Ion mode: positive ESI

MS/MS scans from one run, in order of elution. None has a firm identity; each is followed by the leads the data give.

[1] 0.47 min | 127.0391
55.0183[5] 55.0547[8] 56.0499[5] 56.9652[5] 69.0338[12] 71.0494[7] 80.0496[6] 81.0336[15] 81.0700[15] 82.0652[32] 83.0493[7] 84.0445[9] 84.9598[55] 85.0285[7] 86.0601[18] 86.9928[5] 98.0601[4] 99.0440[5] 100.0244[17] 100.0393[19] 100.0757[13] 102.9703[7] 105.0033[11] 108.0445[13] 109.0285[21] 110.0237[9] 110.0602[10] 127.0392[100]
Tentative composition C6H7O3+. This scan alone may not settle the call.

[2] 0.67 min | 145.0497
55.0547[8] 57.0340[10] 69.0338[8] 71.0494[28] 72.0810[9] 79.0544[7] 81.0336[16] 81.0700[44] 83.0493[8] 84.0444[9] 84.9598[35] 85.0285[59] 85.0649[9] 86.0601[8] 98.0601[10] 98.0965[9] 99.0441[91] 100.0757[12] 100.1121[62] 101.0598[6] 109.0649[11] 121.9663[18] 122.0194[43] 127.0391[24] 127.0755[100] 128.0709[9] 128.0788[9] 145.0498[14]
Tentative composition C6H9O4+.

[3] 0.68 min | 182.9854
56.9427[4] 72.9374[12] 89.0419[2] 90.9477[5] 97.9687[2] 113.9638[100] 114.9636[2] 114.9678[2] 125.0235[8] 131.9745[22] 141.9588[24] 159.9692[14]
Reads as inorganic or metal-containing ion.

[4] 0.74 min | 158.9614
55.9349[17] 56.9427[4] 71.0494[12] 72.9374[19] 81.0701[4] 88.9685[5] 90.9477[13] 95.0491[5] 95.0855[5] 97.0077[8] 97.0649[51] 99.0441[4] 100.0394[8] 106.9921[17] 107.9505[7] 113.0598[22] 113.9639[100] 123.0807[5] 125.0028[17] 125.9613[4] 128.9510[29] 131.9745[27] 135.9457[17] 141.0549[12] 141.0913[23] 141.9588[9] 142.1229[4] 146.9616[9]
Reads as inorganic or metal-containing ion.

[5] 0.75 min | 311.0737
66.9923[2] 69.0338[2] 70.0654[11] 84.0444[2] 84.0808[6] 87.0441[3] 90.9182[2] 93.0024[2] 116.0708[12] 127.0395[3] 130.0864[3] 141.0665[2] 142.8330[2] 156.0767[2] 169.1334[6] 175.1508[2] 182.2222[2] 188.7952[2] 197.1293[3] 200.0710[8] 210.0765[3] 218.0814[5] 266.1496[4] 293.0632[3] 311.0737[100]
Precursor loses H2O to 293.0632. Low-mass fragments fit 156.0767 C6H10N3O2+, 130.0864 C6H12NO2+, 127.0395 C6H7O3+, 116.0708 C5H10NO2+, 87.0441 C4H7O2+, 84.0808 C5H10N+, 84.0444 C4H6NO+, 70.0654 C4H8N+, 69.0338 C4H5O+.

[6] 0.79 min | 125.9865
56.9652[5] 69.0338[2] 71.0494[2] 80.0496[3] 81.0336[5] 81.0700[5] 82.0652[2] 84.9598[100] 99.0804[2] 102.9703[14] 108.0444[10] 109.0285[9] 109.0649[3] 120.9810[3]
Probably not a sample metabolite as such: calcium adduct ion, CaC3H4NO2+.

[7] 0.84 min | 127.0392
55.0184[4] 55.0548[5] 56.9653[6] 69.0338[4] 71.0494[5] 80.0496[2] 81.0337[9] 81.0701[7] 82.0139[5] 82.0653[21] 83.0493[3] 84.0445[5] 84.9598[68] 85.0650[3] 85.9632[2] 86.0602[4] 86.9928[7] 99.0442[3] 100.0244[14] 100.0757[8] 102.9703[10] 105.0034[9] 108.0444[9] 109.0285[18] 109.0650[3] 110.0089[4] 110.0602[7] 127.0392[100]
Tentative composition C6H7O3+. This scan alone may not settle the call.

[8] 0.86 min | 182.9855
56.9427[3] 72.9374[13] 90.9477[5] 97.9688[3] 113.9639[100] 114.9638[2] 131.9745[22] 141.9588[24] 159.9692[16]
Reads as inorganic or metal-containing ion.
